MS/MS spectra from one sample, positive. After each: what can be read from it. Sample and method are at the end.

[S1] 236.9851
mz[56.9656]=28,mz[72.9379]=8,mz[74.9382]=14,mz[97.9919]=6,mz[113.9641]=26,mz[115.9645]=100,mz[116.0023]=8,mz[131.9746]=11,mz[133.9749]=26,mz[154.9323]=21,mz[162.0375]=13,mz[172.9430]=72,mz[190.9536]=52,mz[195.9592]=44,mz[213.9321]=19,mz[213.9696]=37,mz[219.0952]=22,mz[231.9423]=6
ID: Reads as inorganic or metal-containing ion. (p = 0.80). Retention 80 s.

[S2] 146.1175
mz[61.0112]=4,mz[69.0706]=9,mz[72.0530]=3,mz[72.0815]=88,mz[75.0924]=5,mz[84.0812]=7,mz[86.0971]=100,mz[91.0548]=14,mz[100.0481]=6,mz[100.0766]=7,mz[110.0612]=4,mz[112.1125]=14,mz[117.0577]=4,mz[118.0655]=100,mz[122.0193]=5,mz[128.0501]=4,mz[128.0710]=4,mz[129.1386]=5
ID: Ion formula C7H16NO2+; adduct and structure open. Likely class: Carboxylic acids and derivatives. (p = 1.00). Retention 83 s.
Assigned peaks: 69.0706 C5H9+ (loss of C2H7NO2); 72.0815 C4H10N+ (loss of C3H6O2); 84.0812 C5H10N+ (loss of C2H6O2); 86.0971 C5H12N+ (loss of C2H4O2); 100.0766 C5H10NO+ (loss of C2H6O)

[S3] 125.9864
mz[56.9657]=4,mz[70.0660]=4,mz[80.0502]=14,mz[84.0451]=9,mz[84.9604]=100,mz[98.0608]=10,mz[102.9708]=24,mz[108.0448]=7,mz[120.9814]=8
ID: Likely calcium adduct ion: CaC3H4NO2+. (p = 0.65). Retention 84 s.

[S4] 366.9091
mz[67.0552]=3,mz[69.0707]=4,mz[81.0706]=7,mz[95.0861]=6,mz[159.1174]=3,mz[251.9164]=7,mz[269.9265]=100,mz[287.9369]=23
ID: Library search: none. No confident formula. Fragments with one fitting formula: 95.0861 C7H11+, 81.0706 C6H9+. Retention 89 s.

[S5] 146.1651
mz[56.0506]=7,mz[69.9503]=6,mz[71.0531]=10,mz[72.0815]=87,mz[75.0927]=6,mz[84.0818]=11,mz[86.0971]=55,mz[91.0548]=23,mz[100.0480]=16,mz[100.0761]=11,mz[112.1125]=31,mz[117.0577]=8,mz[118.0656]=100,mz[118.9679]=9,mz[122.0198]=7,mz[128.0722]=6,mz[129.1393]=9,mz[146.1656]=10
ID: Best structure, with high confidence: spermidine, NCCCCNCCCN (C7H19N3, [M+H]+). Retention 98 s.

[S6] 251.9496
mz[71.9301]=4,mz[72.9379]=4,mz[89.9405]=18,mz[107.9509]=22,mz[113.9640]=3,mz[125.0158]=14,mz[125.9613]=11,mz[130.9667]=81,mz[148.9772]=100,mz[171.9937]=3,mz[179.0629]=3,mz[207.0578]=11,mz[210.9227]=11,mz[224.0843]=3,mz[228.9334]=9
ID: Reads as inorganic or metal-containing ion. (p = 0.80). Retention 101 s.

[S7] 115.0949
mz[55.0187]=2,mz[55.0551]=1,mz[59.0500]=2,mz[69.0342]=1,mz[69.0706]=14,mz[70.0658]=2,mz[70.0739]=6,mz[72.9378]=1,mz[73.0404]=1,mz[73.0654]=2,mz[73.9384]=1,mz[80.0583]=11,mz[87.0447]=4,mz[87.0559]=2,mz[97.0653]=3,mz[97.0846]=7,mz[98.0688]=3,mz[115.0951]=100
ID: Best ion formula, uncertain: C6H12NO+. What was isolated is the M+1 isotope of that ion. Retention 102 s.

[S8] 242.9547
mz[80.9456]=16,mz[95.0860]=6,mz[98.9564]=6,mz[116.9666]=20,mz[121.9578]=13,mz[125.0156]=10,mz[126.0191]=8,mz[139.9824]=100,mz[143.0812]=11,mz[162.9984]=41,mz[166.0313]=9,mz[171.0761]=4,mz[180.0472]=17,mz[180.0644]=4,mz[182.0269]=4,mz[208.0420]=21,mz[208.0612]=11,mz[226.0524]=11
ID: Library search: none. No confident formula. Losses from the precursor: SO3 to 162.9984. Retention 102 s.

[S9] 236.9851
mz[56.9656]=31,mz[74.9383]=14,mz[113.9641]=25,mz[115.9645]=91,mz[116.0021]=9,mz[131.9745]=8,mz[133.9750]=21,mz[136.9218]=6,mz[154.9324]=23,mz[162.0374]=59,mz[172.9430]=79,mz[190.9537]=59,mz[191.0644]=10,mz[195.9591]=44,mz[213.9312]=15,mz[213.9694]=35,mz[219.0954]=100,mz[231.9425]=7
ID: Reads as inorganic or metal-containing ion. A better scan would help confirm this. (p = 0.78). Retention 103 s.

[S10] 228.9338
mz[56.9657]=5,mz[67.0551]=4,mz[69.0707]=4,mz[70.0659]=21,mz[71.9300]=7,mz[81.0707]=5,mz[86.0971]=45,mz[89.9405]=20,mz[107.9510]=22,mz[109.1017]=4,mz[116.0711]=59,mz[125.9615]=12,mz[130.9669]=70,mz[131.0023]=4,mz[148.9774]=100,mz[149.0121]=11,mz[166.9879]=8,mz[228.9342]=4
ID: Likely iron adduct ion: FeC2H7NO6S+. (p = 0.72). Retention 107 s.

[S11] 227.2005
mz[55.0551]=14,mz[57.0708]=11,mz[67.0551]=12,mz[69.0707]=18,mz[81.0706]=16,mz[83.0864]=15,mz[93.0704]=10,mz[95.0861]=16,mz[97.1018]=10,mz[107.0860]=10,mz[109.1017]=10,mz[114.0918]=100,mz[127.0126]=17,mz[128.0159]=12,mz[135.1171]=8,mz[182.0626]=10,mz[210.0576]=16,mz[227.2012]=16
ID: Ion formula C14H27O2+; adduct and structure open. A better scan would help confirm this. Some main peaks are unassigned, so the spectrum may be mixed. Retention 107 s.

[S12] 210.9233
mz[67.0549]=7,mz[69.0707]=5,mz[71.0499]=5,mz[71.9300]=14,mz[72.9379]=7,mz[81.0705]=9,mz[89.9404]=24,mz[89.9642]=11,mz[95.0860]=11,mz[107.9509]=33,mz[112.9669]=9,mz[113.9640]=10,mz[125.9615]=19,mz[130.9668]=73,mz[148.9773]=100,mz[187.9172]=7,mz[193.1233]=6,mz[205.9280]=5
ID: Reads as inorganic or metal-containing ion. (p = 0.80). Retention 108 s.

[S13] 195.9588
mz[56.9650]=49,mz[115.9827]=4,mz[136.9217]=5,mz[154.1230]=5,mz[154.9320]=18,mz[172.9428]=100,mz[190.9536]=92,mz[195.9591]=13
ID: Reads as inorganic or metal-containing ion. (p = 0.80). Retention 109 s.

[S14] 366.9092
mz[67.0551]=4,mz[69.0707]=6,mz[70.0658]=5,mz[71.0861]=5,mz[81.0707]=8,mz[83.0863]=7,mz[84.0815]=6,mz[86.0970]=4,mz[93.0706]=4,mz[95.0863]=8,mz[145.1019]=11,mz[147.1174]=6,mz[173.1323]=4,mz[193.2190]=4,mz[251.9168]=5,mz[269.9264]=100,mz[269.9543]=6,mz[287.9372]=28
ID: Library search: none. No confident formula. Fragments with one fitting formula: 147.1174 C11H15+, 145.1019 C11H13+, 95.0863 C7H11+, 84.0815 C5H10N+, 83.0863 C6H11+, 81.0707 C6H9+, 71.0861 C5H11+, 70.0658 C4H8N+, 69.0707 C5H9+. Retention 112 s.

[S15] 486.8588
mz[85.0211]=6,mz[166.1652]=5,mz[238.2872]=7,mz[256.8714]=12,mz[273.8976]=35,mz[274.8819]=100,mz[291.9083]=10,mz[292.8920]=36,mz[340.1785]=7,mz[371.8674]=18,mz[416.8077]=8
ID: Reads as inorganic or metal-containing ion. (p = 0.80). Retention 114 s.

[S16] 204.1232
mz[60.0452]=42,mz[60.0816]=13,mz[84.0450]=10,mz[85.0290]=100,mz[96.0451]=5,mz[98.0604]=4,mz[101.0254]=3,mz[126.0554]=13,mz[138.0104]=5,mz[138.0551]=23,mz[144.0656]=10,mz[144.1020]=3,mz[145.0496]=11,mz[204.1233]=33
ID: Tentatively Acetylcarnitine, CC(=O)OC(CC(=O)O)C[N+](C)(C)C or a related isomer (C9H18NO4, [M]+). Likely class: Fatty Acyls. (p = 0.56). Retention 120 s.
Assigned peaks: 60.0452 C2H6NO+; 60.0816 C3H10N+; 84.0450 C4H6NO+; 85.0290 C4H5O2+; 96.0451 C5H6NO+; 98.0604 C5H8NO+; 126.0554 C6H8NO2+ (loss of C3H10O2); 138.0551 C7H8NO2+ (loss of C2H10O2); 144.0656 C6H10NO3+ (loss of C3H8O); 145.0496 C6H9O4+ (loss of C3H9N); 204.1233 C9H18NO4+ (precursor)
Ranked candidates for C9H18NO4 [M+H]+: Acetylcarnitine, CC(=O)OC(CC(=O)O)C[N+](C)(C)C 0.30; other 0.70

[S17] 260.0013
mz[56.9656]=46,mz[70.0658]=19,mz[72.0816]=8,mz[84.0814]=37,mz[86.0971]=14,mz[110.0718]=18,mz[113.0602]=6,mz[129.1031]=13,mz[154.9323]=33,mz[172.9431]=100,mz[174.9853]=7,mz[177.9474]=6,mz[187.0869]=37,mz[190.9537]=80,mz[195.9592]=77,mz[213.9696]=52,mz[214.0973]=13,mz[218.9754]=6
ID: Reads as inorganic or metal-containing ion. (p = 0.80). Retention 123 s.

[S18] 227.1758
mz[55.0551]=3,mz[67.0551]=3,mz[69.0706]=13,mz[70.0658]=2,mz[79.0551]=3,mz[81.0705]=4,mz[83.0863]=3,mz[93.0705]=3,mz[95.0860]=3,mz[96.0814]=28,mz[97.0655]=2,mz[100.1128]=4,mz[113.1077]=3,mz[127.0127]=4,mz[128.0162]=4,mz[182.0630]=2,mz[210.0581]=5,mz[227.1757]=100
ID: Ion formula C12H23N2O2+; adduct and structure open. A better scan would help confirm this. (p = 0.90). Retention 123 s.
Assigned peaks: 55.0551 C4H7+; 67.0551 C5H7+; 69.0706 C5H9+; 70.0658 C4H8N+; 79.0551 C6H7+; 81.0705 C6H9+; 83.0863 C6H11+; 93.0705 C7H9+; 95.0860 C7H11+; 96.0814 C6H10N+; 97.0655 C6H9O+; 100.1128 C6H14N+; 113.1077 C6H13N2+; 227.1757 C12H23N2O2+ (precursor)

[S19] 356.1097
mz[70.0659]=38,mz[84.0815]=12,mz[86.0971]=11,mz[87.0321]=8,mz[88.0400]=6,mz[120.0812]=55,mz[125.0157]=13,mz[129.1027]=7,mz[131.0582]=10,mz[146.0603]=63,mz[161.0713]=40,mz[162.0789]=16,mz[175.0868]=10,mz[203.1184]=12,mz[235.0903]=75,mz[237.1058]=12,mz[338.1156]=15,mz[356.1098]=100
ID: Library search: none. Tentative formulas, best first: C15H22N3O3S2+ 0.29. Fragments with one fitting formula: 120.0812 C8H10N+, 88.0400 C3H6NO2+, 86.0971 C5H12N+, 84.0815 C5H10N+, 70.0659 C4H8N+. Commonly read as 120.0812 (phenylalanine immonium), 86.0971 (leucine or isoleucine immonium), 84.0815 (lysine or pipecolate immonium), though other structures fit. Retention 134 s.

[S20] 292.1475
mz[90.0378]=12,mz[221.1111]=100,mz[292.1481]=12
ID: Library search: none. Tentative formulas, best first: C15H22N3OS+ 0.87. The first would be C15H21N3OS as [M+H]+. Assuming C15H22N3OS+: fragment formulas: 221.1111 C12H17N2S+, 90.0378 C3H8NS+. Retention 140 s.

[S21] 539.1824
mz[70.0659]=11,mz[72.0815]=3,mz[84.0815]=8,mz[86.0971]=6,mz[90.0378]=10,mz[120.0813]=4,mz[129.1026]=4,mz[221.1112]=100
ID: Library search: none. No confident formula. Fragments with one fitting formula: 86.0971 C5H12N+, 84.0815 C5H10N+, 70.0659 C4H8N+. Retention 140 s.

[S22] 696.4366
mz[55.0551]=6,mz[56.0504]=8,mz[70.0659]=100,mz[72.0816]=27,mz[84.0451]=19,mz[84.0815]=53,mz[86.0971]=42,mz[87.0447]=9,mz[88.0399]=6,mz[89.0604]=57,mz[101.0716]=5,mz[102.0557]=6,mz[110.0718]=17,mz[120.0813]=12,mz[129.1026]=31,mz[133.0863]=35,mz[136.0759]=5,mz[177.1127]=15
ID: Best ion formula, uncertain: C30H66NO16+. (p = 0.67). Retention 142 s.
Assigned peaks: 55.0551 C4H7+; 87.0447 C4H7O2+; 89.0604 C4H9O2+; 133.0863 C6H13O3+; 177.1127 C8H17O4+

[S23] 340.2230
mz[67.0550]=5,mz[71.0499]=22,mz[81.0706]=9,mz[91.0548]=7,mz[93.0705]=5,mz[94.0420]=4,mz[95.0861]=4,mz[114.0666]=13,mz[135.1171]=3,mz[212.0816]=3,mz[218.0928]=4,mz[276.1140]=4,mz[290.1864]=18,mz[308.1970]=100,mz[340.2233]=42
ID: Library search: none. Tentative formulas, best first: C17H30N3O4+ 0.68. The first would be C17H29N3O4 as [M+H]+. Assuming C17H30N3O4+: main product ions: 308.1970 C16H26N3O3+, 290.1864 C16H24N3O2+, 114.0666 C4H8N3O+, 93.0705 C7H9+, 91.0548 C7H7+, 81.0706 C6H9+, 71.0499 C4H7O+, 67.0550 C5H7+. Retention 147 s.

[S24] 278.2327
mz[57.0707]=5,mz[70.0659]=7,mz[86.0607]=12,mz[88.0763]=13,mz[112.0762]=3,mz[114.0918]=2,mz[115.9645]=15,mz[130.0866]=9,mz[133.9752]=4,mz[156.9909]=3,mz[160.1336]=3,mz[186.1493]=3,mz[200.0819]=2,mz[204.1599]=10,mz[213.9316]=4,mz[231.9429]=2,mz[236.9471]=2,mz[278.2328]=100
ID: C14H32NO4+; most likely C14H31NO4 as [M+H]+. No structure assigned. (p = 0.94). Retention 147 s.
Assigned peaks: 57.0707 C4H9+; 70.0659 C4H8N+; 86.0607 C4H8NO+; 88.0763 C4H10NO+; 112.0762 C6H10NO+; 114.0918 C6H12NO+; 130.0866 C6H12NO2+; 160.1336 C8H18NO2+; 204.1599 C10H22NO3+ (loss of C4H10O); 278.2328 C14H32NO4+ (precursor)
Ranked candidates for C14H31NO4 [M+H]+: 1-butoxy-3-[(3-butoxy-2-hydroxypropyl)amino]propan-2-ol, CCCCOCC(O)CNCC(O)COCCCC 0.44; other 0.56

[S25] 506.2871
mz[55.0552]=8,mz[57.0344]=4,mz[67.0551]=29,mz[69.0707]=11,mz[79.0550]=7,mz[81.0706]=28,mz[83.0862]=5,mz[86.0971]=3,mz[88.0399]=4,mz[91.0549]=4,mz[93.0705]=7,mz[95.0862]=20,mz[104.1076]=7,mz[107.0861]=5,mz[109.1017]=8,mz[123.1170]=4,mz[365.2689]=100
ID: Best ion formula, uncertain: C24H45NO8P+. Likely class: Glycerophospholipids. (p = 0.90). Retention 176 s.
Assigned peaks: 55.0552 C4H7+; 57.0344 C3H5O+; 67.0551 C5H7+; 69.0707 C5H9+; 79.0550 C6H7+; 81.0706 C6H9+; 83.0862 C6H11+; 91.0549 C7H7+; 93.0705 C7H9+; 95.0862 C7H11+; 104.1076 C5H14NO+; 107.0861 C8H11+; 109.1017 C8H13+; 365.2689 C22H37O4+

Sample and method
Organism: Mus musculus
MS platform: Q Exactive Plus
Sample: treatment: influenza A virus infection; health: influenza; latitude and longitude as deposited: 35.19 N, 97.44 W; extract: methanol-water then dichloromethane-methanol; material: lung tissue; method: C8 reverse phase, positive polarity, ddMS2, Q Exactive Plus
Study: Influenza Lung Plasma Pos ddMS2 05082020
